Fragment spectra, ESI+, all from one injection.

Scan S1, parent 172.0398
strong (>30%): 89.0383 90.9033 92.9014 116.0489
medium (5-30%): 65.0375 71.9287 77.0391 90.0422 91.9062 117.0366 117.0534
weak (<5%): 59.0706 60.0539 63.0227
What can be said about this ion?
Ion formula C10H6NO2+; adduct and structure open. Some main peaks are unassigned, so the spectrum may be mixed. Observed at 3.4 min.

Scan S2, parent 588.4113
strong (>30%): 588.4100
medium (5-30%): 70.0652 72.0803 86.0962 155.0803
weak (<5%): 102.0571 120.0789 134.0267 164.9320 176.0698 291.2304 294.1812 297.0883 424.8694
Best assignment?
Small ions: 86.0962 C5H12N+, 72.0803 C4H10N+, 70.0652 C4H8N+. Often a marker: 86.0962 (leucine or isoleucine immonium), 70.0652 (proline immonium); isomers are possible. No formula scored well. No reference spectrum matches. Observed at 3.5 min.

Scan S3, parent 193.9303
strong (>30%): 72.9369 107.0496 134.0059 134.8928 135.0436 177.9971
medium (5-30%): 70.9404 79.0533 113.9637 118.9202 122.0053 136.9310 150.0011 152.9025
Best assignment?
No formula scored well. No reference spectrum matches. Observed at 3.5 min.

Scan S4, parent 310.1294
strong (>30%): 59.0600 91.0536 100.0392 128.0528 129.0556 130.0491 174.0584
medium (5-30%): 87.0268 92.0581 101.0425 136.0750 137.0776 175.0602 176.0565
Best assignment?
Tentatively benzylpenilloic acid, CC1(C)SC(CNC(=O)Cc2ccccc2)NC1C(=O)O (C15H20N2O3S, [M+H]+). What was isolated is the M+1 isotope of that ion. (p = 0.61). Observed at 3.6 min.

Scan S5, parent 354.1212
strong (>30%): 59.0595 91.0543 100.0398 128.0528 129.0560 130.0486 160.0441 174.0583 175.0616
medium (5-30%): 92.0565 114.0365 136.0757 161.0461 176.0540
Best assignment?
Ion formula probably C16H21N2O5S+. What was isolated is the M+1 isotope of that ion. (p = 0.53). Observed at 3.6 min.

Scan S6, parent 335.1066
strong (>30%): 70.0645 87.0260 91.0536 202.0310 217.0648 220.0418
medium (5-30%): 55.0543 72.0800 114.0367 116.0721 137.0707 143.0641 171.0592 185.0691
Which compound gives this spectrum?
Likely Penicillin G, CC1(C)SC2C(NC(=O)Cc3ccccc3)C(=O)N2C1C(=O)O or a close isomer (C16H18N2O4S, [M+H]+). (p = 0.76). Observed at 3.6 min.
Possible structures for C16H18N2O4S [M+H]+ (probability): Penicillin G, CC1(C)SC2C(NC(=O)Cc3ccccc3)C(=O)N2C1C(=O)O 42%; CC(C)(S)C1C(=O)OC2C(NC(=O)Cc3ccccc3)C(=O)N21 11%; benzylpenicillenic acid, CC(C)(S)C(NC=C1N=C(Cc2ccccc2)OC1=O)C(=O)O 8%; CC1(C)SC2(NC(=O)Cc3ccccc3)CC(=O)N2C1C(=O)O 5%; benzylpenillic acid, CC1(C)SC2C(C(=O)O)N=C(Cc3ccccc3)N2C1C(=O)O 4%; none of these 30%
Assigned peaks: 220.0418 C11H10NO2S+; 217.0648 C8H13N2O3S+; 202.0310 C11H8NOS+; 185.0691 C8H11NO4+•; 171.0592 C7H11N2OS+; 143.0641 C6H11N2S+; 137.0707 C7H9N2O+; 114.0367 C5H8NS+; 91.0536 C7H7+; 87.0260 C4H7S+; 72.0800 C4H10N+; 70.0645 C4H8N+; 55.0543 C4H7+

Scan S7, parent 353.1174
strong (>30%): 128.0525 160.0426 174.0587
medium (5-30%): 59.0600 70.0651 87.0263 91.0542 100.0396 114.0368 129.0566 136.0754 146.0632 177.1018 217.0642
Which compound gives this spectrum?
C16H21N2O5S+; most likely C16H20N2O5S as [M+H]+. No structure assigned. A better scan would help confirm this. (p = 0.72). Observed at 3.6 min.
Possible structures for C16H20N2O5S [M+H]+ (probability): Benzylpenicilloic acid, CC1(C)SC(C(NC(=O)Cc2ccccc2)C(=O)O)NC1C(=O)O 29%; CC1(C)C(C(=O)O)N2C(=O)C(NC(=O)Cc3ccccc3)C2[SH]1O 10%; none of these 61%
Assigned peaks: 217.0642 C8H13N2O3S+; 177.1018 C10H13N2O+; 174.0587 C7H12NO2S+; 160.0426 C6H10NO2S+; 146.0632 C6H12NOS+; 136.0754 C8H10NO+; 128.0525 C6H10NS+; 114.0368 C5H8NS+; 100.0396 C4H6NO2+; 91.0542 C7H7+; 87.0263 C4H7S+; 70.0651 C4H8N+; 59.0600 C2H7N2+

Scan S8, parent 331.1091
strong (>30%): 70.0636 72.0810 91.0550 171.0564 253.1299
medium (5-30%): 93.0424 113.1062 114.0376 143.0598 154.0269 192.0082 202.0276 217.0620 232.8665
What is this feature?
[M+Na]+ of C15H20N2O3S, probably benzylpenilloic acid, CC1(C)SC(CNC(=O)Cc2ccccc2)NC1C(=O)O. Likely class: Carboxylic acids and derivatives. Another ion of the same compound would help confirm this. (p = 0.74). Observed at 3.6 min.
Assigned peaks: 253.1299 C14H18N2NaO+ loss of CH2O2S; 192.0082 C7H7NNaO2S+; 171.0564 C5H12N2NaOS+; 154.0269 C8H5NNaO+; 143.0598 C9H7N2+; 114.0376 C5H8NS+; 113.1062 C6H13N2+; 93.0424 C3H6N2Na+; 91.0550 C7H7+ benzyl/tropylium; 72.0810 C4H10N+ valine immonium

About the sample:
Organism: Mus musculus
MS platform: 1200 series LC/MSD SL
Material: co-culture of fallopian tube cells and ovarian tissue in agarose
Extract: acetonitrile
Data set: Norepinephrine extraction from mouse ovary
Tags: Norepinephrine, Ovary, Fallopian tube, Neurotransmitters, Catecholamines
